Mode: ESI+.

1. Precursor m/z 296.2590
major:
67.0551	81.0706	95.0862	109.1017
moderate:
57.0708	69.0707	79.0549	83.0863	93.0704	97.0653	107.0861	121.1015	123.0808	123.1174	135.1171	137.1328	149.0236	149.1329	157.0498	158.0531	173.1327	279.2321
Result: Fragments with one fitting formula: 149.1329 C11H17+, 137.1328 C10H17+, 135.1171 C10H15+, 123.1174 C9H15+, 123.0808 C8H11O+, 121.1015 C9H13+, 109.1017 C8H13+, 107.0861 C8H11+, 97.0653 C6H9O+, 95.0862 C7H11+, 93.0704 C7H9+. It comes off at 43.8 min.

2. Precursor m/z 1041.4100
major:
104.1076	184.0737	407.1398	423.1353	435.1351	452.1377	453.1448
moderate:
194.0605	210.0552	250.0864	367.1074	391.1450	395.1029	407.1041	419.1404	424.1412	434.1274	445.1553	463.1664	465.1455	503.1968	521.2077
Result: Fragments with one fitting formula: 104.1076 C5H14NO+. It comes off at 43.5 min.

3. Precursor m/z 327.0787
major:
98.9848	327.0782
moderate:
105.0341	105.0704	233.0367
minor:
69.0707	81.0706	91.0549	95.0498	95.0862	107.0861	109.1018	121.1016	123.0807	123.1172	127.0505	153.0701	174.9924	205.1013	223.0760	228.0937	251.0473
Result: Fragments with one fitting formula: 123.0807 C8H11O+, 109.1018 C8H13+, 105.0704 C8H9+, 95.0862 C7H11+. It comes off at 44.2 min.

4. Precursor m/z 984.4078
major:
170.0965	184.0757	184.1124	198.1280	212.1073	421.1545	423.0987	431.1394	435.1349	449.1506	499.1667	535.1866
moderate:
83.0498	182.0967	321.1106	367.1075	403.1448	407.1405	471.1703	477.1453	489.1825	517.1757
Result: Fragments with one fitting formula: 170.0965 C12H12N+, 83.0498 C5H7O+. It comes off at 43.5 min.

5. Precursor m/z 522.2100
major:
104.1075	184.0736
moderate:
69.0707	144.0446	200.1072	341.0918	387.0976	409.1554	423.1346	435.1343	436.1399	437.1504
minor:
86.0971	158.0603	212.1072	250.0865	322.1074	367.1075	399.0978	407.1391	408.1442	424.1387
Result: Fragments with one fitting formula: 104.1075 C5H14NO+, 86.0971 C5H12N+. It comes off at 43.4 min.

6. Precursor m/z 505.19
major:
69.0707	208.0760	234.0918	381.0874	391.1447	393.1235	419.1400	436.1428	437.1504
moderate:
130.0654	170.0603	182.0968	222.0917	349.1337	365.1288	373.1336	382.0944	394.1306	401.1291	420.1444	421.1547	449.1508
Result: Likely calcium adduct ion: CaC17H39NO11S+. Estimated probability 0.59. It comes off at 43.9 min.

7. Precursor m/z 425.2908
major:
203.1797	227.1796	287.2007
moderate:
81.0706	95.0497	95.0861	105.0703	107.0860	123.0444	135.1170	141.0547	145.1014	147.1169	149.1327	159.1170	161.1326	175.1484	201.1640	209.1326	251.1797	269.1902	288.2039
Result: Fragments with one fitting formula: 161.1326 C12H17+, 159.1170 C12H15+, 149.1327 C11H17+, 147.1169 C11H15+, 145.1014 C11H13+, 141.0547 C7H9O3+, 135.1170 C10H15+, 123.0444 C7H7O2+, 107.0860 C8H11+, 105.0703 C8H9+, 95.0861 C7H11+, 95.0497 C6H7O+. It comes off at 44.2 min.

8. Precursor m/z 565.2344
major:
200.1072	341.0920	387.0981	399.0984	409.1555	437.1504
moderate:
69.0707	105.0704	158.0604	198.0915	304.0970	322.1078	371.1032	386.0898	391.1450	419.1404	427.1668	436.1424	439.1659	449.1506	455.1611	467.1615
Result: Fragments with one fitting formula: 105.0704 C8H9+. It comes off at 44.0 min.

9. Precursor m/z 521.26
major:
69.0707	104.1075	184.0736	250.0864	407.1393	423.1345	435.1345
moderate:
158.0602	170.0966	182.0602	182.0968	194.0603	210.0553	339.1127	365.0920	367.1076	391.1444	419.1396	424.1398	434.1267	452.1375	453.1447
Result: Fragments with one fitting formula: 170.0966 C12H12N+, 104.1075 C5H14NO+. It comes off at 43.5 min.

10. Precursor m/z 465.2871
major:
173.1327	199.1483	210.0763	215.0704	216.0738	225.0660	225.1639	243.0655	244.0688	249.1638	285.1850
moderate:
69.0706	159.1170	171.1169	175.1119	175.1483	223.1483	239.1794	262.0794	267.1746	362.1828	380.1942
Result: Fragments with one fitting formula: 173.1327 C13H17+, 171.1169 C13H15+, 159.1170 C12H15+. It comes off at 44.2 min.

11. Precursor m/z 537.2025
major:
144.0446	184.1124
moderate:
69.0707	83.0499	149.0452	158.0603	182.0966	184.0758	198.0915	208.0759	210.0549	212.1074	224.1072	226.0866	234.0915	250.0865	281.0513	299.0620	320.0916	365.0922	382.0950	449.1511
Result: Fragments with one fitting formula: 149.0452 C5H9O5+. It comes off at 44.1 min.

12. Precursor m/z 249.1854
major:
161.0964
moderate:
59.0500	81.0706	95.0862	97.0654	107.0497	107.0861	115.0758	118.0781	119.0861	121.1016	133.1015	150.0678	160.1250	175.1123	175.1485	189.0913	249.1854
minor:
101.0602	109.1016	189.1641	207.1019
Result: Fragments with one fitting formula: 133.1015 C10H13+, 121.1016 C9H13+, 119.0861 C9H11+, 115.0758 C6H11O2+, 109.1016 C8H13+, 107.0861 C8H11+, 107.0497 C7H7O+, 101.0602 C5H9O2+, 97.0654 C6H9O+, 95.0862 C7H11+. It comes off at 43.9 min.

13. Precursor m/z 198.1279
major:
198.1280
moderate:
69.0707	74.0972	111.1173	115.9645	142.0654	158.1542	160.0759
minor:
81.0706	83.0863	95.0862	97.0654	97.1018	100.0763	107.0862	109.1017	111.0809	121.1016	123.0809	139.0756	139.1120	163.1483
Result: Fragments with one fitting formula: 142.0654 C10H8N+, 107.0862 C8H11+, 97.1018 C7H13+, 95.0862 C7H11+. It comes off at 43.7 min.

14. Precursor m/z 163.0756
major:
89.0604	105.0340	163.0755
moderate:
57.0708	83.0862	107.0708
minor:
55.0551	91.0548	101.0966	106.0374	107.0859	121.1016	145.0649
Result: Fragments with one fitting formula: 89.0604 C4H9O2+. It comes off at 43.8 min.

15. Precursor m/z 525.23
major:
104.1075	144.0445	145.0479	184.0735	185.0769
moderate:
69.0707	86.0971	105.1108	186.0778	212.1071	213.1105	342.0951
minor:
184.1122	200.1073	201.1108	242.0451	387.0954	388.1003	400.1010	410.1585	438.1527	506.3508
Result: Fragments with one fitting formula: 104.1075 C5H14NO+, 86.0971 C5H12N+. It comes off at 43.6 min.

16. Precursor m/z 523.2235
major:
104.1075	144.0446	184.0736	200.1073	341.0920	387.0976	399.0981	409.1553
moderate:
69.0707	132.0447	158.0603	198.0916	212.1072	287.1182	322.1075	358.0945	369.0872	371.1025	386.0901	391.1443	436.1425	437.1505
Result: Fragments with one fitting formula: 104.1075 C5H14NO+. It comes off at 43.4 min.

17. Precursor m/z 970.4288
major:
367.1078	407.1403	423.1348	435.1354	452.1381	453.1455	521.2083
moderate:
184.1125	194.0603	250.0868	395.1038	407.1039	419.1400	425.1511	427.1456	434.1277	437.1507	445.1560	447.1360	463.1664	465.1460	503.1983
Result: Unknown. It comes off at 43.8 min.

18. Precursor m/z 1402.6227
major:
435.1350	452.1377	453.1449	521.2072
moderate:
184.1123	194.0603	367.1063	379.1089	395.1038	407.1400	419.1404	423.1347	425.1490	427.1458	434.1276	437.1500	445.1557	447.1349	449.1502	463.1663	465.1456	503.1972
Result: No annotation. It comes off at 43.7 min.

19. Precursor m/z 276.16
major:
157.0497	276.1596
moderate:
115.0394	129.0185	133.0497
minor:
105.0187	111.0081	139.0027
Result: Fragments with one fitting formula: 115.0394 C5H7O3+. It comes off at 43.4 min.

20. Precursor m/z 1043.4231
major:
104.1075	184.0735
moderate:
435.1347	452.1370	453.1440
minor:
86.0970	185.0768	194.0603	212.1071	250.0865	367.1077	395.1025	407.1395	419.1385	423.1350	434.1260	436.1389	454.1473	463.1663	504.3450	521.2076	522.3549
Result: Fragments with one fitting formula: 104.1075 C5H14NO+, 86.0970 C5H12N+. It comes off at 43.5 min.

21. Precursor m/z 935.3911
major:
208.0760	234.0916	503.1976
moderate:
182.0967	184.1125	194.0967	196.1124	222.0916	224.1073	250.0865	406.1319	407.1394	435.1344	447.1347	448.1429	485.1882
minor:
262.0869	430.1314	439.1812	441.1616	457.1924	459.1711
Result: Unknown. It comes off at 43.6 min.

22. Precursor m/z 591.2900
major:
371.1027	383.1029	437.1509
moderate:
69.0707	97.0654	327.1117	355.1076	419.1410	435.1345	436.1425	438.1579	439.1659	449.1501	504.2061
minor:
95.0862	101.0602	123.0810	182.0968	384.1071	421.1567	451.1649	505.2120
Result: Fragments with one fitting formula: 123.0810 C8H11O+, 101.0602 C5H9O2+, 97.0654 C6H9O+, 95.0862 C7H11+. It comes off at 43.8 min.

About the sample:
Species: Aspergillus terreus
MS platform: Q Exactive
Study: FAC-MS A terreus
Accession: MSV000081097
